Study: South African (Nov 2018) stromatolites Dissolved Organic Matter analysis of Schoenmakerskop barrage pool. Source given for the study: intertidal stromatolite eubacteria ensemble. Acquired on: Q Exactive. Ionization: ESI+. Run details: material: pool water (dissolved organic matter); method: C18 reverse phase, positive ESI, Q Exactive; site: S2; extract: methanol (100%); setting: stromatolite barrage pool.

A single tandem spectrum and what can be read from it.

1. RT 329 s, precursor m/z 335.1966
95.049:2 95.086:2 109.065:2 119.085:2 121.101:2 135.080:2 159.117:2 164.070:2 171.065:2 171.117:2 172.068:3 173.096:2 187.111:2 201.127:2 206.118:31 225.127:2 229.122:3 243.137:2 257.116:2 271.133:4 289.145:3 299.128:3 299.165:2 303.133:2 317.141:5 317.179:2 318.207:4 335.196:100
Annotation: Reads as calcium adduct ion (CaC12H31N4O4+).
